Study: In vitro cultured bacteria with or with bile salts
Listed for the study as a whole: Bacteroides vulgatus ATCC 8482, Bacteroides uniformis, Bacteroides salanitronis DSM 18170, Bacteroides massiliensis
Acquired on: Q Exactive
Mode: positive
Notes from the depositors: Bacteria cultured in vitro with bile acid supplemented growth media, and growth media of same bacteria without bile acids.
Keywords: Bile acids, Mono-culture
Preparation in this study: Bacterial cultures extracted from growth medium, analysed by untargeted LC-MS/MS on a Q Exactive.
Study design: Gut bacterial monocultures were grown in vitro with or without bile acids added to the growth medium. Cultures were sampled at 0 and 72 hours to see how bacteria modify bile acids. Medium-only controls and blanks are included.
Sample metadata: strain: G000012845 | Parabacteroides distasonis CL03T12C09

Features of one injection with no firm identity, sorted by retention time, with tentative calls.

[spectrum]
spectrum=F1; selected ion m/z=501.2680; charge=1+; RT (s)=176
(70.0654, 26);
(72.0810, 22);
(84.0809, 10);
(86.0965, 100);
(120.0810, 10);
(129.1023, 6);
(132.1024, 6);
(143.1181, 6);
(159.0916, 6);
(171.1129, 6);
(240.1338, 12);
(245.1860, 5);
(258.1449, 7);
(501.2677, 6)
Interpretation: C24H38N4NaO6+; most likely C24H38N4O6 as [M+Na]+. No structure assigned. Another ion of the same compound would help confirm this.
Assigned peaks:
- 70.0654 = C4H8N+
- 72.0810 = C4H10N+
- 84.0809 = C5H10N+
- 86.0965 = C5H12N+
- 120.0810 = C8H10N+
- 129.1023 = C6H13N2O+
- 132.1024 = C6H14NO2+
- 143.1181 = C7H15N2O+
- 159.0916 = C10H11N2+
- 171.1129 = C8H15N2O2+
- 240.1338 = C11H18N3O3+
- 245.1860 = C12H25N2O3+
- 258.1449 = C11H20N3O4+
- 501.2677 = precursor

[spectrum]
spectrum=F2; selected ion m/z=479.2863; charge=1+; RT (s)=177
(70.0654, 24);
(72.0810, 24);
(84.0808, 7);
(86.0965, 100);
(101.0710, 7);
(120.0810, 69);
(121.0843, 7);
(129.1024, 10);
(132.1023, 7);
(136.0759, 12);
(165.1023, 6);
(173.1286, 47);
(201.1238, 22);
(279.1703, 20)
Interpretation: C24H39N4O6+; most likely C24H38N4O6 as [M+H]+. No structure assigned. Likely class: Polypeptides.
Assigned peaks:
- 70.0654 = C4H8N+
- 72.0810 = C4H10N+
- 84.0808 = C5H10N+
- 86.0965 = C5H12N+
- 101.0710 = C4H9N2O+
- 120.0810 = C8H10N+
- 129.1024 = C6H13N2O+
- 132.1023 = C6H14NO2+
- 136.0759 = C8H10NO+
- 165.1023 = C9H13N2O+
- 173.1286 = C8H17N2O2+
- 201.1238 = C9H17N2O3+
- 279.1703 = C15H23N2O3+

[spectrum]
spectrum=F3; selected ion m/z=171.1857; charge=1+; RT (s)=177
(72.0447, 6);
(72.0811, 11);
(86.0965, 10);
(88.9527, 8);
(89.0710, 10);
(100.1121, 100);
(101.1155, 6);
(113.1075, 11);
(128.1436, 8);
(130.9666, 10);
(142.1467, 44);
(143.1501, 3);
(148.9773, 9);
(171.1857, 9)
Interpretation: C10H23N2+; most likely C10H22N2 as [M+H]+. No structure assigned.
Assigned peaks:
- 72.0811 = C4H10N+ loss of C6H13N
- 86.0965 = C5H12N+ loss of C5H11N
- 100.1121 = C6H14N+ loss of C4H9N
- 113.1075 = C6H13N2+ loss of C4H10
- 128.1436 = C8H18N+ loss of C2H5N
- 171.1857 = precursor
Candidates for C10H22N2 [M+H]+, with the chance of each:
- N,N,N',N'-tetraethylethene-1,2-diamine, CCN(C=CN(CC)CC)CC 0.17
- other 0.83

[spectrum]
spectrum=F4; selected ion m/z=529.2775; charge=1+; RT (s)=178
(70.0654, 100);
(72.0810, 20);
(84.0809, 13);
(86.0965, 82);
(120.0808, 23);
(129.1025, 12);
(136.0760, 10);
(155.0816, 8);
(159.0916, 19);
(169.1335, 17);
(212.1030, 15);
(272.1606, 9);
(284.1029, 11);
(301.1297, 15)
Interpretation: C23H41N6O6S+; most likely C23H40N6O6S as [M+H]+. No structure assigned. A better scan would help confirm this.
Assigned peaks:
- 70.0654 = C4H8N+
- 72.0810 = C4H10N+
- 84.0809 = C5H10N+
- 86.0965 = C5H12N+
- 120.0808 = C8H10N+
- 129.1025 = C6H13N2O+
- 136.0760 = C8H10NO+
- 155.0816 = C7H11N2O2+
- 159.0916 = C10H11N2+
- 169.1335 = C9H17N2O+
- 212.1030 = C9H14N3O3+
- 272.1606 = C12H22N3O4+
- 301.1297 = C7H21N6O5S+
Candidates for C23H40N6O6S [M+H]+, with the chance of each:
- CSCCC(NC(=O)C1CCCN1C(=O)C(CCCCN)NC(=O)CNC(=O)C1CCCN1)C(=O)O (in silico) 0.12
- other 0.88

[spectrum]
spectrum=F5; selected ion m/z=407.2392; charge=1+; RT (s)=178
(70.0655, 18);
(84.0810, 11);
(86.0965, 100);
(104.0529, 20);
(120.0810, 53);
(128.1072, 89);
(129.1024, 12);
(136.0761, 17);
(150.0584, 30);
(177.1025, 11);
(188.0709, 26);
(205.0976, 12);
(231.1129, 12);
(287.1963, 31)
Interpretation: Small ions: 136.0761 C8H10NO+, 129.1024 C6H13N2O+, 128.1072 C7H14NO+, 120.0810 C8H10N+, 86.0965 C5H12N+, 84.0810 C5H10N+, 70.0655 C4H8N+. Candidate ion formulas, none certain: C18H35N2O8+ (75% of fragment height). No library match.

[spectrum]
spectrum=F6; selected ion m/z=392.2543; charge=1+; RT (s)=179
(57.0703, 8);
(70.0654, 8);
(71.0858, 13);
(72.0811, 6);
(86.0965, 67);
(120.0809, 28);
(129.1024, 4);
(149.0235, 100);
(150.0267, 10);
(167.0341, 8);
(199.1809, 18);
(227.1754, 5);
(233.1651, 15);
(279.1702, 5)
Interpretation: [M+H]+ of C21H33N3O4; a weak lead is Leu-Leu-Phe, CC(C)CC(N)C(=O)NC(CC(C)C)C(=O)NC(Cc1ccccc1)C(=O)O or something close to it. Likely class: Polypeptides.
Assigned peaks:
- 57.0703 = C4H9+
- 70.0654 = C4H8N+
- 71.0858 = C5H11+
- 72.0811 = C4H10N+
- 86.0965 = C5H12N+
- 120.0809 = C8H10N+
- 149.0235 = C8H5O3+
- 167.0341 = C8H7O4+
- 199.1809 = C11H23N2O+
- 227.1754 = C12H23N2O2+
- 233.1651 = C14H21N2O+
- 279.1702 = C15H23N2O3+
Candidates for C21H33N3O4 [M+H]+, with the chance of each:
- Leu-Leu-Phe, CC(C)CC(N)C(=O)NC(CC(C)C)C(=O)NC(Cc1ccccc1)C(=O)O 0.23
- Leu-Ile-Phe, CCC(C)C(NC(=O)C(N)CC(C)C)C(=O)NC(Cc1ccccc1)C(=O)O 0.10
- Ile-Leu-Phe, CCC(C)C(N)C(=O)NC(CC(C)C)C(=O)NC(Cc1ccccc1)C(=O)O 0.06
- Ile-Ile-Phe, CCC(C)C(N)C(=O)NC(C(=O)NC(Cc1ccccc1)C(=O)O)C(C)CC 0.06
- other 0.55

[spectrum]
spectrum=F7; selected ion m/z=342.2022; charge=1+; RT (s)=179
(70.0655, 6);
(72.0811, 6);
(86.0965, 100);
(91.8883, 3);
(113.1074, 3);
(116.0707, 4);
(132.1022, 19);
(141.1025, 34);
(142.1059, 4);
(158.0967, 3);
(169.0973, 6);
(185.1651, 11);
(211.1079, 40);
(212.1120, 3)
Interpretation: Best ion formula, uncertain: C16H28N3O5+.
Assigned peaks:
- 70.0655 = C4H8N+
- 72.0811 = C4H10N+
- 86.0965 = C5H12N+
- 132.1022 = C6H14NO2+
- 141.1025 = C7H13N2O+
- 169.0973 = C8H13N2O2+
- 185.1651 = C10H21N2O+
- 211.1079 = C10H15N2O3+

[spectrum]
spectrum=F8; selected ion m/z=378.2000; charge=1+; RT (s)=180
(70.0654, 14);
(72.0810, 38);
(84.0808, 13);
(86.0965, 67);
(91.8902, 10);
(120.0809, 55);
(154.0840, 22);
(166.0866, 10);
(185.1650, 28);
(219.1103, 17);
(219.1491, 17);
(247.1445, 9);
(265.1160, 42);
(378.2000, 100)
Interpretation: C17H29N3NaO5+; most likely C17H29N3O5 as [M+Na]+. No structure assigned.
Assigned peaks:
- 70.0654 = C4H8N+
- 72.0810 = C4H10N+
- 84.0808 = C5H10N+
- 86.0965 = C5H12N+
- 120.0809 = C8H10N+
- 154.0840 = C6H13NNaO2+
- 166.0866 = C9H12NO2+
- 185.1650 = C10H21N2O+
- 219.1103 = C10H16N2NaO2+
- 219.1491 = C13H19N2O+
- 247.1445 = C14H19N2O2+
- 265.1160 = C11H18N2NaO4+
- 378.2000 = precursor
